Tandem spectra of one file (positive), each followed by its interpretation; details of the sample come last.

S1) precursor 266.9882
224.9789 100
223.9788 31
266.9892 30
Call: Reads as inorganic or metal-containing ion. RT = 84.7 min

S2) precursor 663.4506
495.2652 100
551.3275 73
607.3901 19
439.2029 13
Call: Tentatively Tris(2,4-di-tert-butylphenyl)phosphate, CC(C)(C)c1ccc(OP(=O)(Oc2ccc(C(C)(C)C)cc2C(C)(C)C)Oc2ccc(C(C)(C)C)cc2C(C)(C)C)c(C(C)(C)C)c1 (C42H63O4P, [M+H]+). Class: Organic phosphoric acids and derivatives. RT = 84.7 min.
Peak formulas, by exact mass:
  439.2029 C26H32O4P+
  495.2652 C30H40O4P+
  551.3275 C34H48O4P+
  607.3901 C38H56O4P+ loss of C4H8
Ranked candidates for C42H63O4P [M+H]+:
  Tris(2,4-di-tert-butylphenyl)phosphate, CC(C)(C)c1ccc(OP(=O)(Oc2ccc(C(C)(C)C)cc2C(C)(C)C)Oc2ccc(C(C)(C)C)cc2C(C)(C)C)c(C(C)(C)C)c1, p=54%
  tris(3,5-ditert-butylphenyl) phosphate, CC(C)(C)c1cc(OP(=O)(Oc2cc(C(C)(C)C)cc(C(C)(C)C)c2)Oc2cc(C(C)(C)C)cc(C(C)(C)C)c2)cc(C(C)(C)C)c1, p=4%
  not listed, p=42%

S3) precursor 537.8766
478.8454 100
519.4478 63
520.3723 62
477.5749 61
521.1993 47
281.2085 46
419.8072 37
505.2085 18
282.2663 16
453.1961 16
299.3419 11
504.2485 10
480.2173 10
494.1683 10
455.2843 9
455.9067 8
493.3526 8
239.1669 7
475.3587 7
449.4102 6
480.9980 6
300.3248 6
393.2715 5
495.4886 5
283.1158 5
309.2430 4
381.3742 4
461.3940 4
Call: Reads as inorganic or metal-containing ion. A better scan would help confirm this. RT = 84.8 min

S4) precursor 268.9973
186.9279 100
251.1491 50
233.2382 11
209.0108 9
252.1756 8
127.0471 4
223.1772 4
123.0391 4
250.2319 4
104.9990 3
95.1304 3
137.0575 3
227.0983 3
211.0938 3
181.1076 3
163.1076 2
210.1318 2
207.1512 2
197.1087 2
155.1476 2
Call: Reads as salt cluster ion (C6H9O6Na4+). A better scan would help confirm this. RT = 84.9 min

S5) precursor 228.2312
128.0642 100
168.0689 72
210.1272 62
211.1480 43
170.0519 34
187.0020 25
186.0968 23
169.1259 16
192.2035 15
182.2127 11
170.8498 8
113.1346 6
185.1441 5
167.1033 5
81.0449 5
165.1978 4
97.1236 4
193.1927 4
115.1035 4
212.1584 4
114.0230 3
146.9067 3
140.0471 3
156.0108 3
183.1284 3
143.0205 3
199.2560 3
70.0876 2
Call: Tentative composition C14H30NO+. Much of the strong signal is not assigned to this ion. RT = 85.0 min

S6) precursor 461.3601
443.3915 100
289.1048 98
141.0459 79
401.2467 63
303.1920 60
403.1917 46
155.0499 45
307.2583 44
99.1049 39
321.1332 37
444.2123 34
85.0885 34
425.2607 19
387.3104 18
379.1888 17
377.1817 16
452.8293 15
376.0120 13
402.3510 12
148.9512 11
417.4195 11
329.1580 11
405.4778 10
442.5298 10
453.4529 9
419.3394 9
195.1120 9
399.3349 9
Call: Tentative composition C29H49O4+. A better scan would help confirm this. Much of the strong signal is not assigned to this ion. RT = 85.1 min

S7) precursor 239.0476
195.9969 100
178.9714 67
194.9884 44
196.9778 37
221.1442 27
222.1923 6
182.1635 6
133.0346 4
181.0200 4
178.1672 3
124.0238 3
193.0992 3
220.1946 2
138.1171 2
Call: Tentative composition C10H11N2O3S+. A better scan would help confirm this. Much of the strong signal is not assigned to this ion. RT = 85.1 min

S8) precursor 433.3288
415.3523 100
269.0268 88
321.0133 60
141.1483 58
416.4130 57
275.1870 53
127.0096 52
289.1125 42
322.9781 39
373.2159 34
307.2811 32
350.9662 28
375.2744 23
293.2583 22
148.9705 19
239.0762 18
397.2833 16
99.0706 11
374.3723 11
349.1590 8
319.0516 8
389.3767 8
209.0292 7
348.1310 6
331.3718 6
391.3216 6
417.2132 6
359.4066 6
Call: Tentative composition C27H45O4+. A better scan would help confirm this. Much of the strong signal is not assigned to this ion. RT = 85.1 min

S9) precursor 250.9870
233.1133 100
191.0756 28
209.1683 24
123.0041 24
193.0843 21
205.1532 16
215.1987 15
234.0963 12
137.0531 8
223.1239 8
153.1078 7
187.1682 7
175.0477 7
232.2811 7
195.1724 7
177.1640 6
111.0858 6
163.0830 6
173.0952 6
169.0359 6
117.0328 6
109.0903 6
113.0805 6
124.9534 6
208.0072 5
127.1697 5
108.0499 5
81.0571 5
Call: Reads as inorganic or metal-containing ion. A better scan would help confirm this. RT = 85.1 min

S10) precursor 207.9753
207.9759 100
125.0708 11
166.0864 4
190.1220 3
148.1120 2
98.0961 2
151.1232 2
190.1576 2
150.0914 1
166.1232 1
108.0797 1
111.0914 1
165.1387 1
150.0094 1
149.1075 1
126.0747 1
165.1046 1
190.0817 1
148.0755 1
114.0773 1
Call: Not annotated. RT = 85.3 min

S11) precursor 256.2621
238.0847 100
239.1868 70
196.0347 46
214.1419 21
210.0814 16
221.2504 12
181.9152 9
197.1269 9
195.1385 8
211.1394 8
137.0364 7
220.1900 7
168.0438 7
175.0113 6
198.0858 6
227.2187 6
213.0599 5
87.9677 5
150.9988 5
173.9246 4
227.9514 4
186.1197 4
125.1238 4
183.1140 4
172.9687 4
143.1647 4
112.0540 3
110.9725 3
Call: Tentative composition C16H34NO+. Much of the strong signal is not assigned to this ion. RT = 85.3 min

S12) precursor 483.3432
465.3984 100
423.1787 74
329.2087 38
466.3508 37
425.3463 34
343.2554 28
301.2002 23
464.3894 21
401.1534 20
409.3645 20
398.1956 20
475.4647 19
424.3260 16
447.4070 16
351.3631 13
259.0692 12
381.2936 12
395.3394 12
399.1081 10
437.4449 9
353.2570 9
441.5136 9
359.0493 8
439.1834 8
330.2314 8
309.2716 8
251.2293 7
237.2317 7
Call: Tentative composition C29H48NaO4+. Another ion of the same compound would help confirm this. RT = 85.4 min

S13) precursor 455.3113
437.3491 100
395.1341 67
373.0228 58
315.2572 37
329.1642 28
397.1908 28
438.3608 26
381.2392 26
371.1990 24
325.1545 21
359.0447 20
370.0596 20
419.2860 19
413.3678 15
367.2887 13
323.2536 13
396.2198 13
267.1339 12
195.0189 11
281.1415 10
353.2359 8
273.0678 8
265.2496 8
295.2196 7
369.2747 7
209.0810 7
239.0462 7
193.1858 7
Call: Tentative composition C27H44NaO4+. Another ion of the same compound would help confirm this. RT = 85.4 min

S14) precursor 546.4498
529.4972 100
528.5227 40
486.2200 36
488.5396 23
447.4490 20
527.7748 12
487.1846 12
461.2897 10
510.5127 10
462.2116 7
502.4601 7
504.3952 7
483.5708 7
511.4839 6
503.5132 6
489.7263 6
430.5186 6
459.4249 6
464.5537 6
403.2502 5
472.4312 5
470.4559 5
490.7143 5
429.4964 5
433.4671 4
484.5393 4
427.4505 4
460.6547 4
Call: Tentative composition C34H60NO4+. A better scan would help confirm this. Much of the strong signal is not assigned to this ion. RT = 85.5 min

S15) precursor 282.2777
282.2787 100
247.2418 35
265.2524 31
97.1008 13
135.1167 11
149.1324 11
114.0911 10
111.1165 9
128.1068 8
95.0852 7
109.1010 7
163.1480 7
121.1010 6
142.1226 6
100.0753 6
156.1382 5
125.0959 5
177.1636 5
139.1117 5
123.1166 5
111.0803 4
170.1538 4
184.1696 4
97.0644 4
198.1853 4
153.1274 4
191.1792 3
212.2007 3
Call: A weak lead: FA 18:1 amide, C18H35NO, [M+H]+. RT = 85.5 min.
Peak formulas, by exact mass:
  95.0852 C7H11+
  97.0644 C6H9O+
  97.1008 C7H13+
  100.0753 C5H10NO+
  109.1010 C8H13+
  111.0803 C7H11O+
  111.1165 C8H15+
  114.0911 C6H12NO+
  121.1010 C9H13+
  123.1166 C9H15+
  125.0959 C8H13O+
  128.1068 C7H14NO+
  135.1167 C10H15+
  139.1117 C9H15O+
  142.1226 C8H16NO+
  149.1324 C11H17+
  153.1274 C10H17O+
  156.1382 C9H18NO+
  170.1538 C10H20NO+
  184.1696 C11H22NO+ loss of C7H14
  198.1853 C12H24NO+ loss of C6H12
  212.2007 C13H26NO+ loss of C5H10
  247.2418 C18H31+ loss of H2O + NH3
  265.2524 C18H33O+ loss of NH3
  282.2787 C18H36NO+ precursor

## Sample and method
Organism: Homo sapiens
Acquired on: LTQ Orbitrap Velos
Time: 3 hours
Material: Calu-3 2B4 cells
Treatment: MERS-CoV delta4b mutant infection
Method: lipidomics, positive mode
Project: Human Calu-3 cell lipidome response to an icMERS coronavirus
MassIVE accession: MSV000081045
